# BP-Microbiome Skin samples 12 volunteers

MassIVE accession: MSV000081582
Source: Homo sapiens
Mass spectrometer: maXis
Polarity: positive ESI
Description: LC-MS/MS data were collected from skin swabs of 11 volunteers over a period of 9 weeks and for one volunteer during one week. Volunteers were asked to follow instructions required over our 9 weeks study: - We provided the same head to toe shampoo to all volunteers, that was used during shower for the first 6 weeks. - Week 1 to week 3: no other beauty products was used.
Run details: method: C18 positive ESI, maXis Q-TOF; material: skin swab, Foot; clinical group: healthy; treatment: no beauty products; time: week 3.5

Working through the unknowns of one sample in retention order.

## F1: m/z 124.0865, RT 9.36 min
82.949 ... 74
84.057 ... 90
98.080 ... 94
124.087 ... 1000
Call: Ion formula C6H10N3+; adduct and structure open. This scan alone may not settle the call.

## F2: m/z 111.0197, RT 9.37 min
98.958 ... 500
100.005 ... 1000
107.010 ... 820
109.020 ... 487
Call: Best ion formula, uncertain: C2H8O3P+. This scan alone may not settle the call. Much of the strong signal is not assigned to this ion.

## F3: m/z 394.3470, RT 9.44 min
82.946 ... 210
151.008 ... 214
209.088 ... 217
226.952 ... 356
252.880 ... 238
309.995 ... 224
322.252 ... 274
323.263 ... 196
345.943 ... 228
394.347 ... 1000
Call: Ion formula C28H44N+; adduct and structure open. This scan alone may not settle the call. Much of the strong signal is not assigned to this ion.

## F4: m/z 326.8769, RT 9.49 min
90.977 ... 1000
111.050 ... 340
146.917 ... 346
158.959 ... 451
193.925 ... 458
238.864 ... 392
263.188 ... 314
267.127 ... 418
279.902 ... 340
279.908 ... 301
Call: Likely inorganic or metal-containing ion. This scan alone may not settle the call.

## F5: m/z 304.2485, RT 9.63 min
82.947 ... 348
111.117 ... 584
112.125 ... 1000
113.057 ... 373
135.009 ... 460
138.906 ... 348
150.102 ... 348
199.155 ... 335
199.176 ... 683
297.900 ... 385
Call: By mass alone: 111.117 C8H15+.

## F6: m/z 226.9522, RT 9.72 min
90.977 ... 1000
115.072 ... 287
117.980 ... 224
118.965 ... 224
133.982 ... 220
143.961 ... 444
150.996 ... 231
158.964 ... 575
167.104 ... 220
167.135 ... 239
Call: Likely inorganic or metal-containing ion. This scan alone may not settle the call.

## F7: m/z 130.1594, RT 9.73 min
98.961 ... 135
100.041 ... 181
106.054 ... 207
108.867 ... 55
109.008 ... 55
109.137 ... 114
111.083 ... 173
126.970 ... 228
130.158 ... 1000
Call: Best ion formula, uncertain: C8H20N+.

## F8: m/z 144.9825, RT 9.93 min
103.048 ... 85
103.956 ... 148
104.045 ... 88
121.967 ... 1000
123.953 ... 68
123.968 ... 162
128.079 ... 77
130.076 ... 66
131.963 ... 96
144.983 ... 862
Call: Likely inorganic or metal-containing ion.
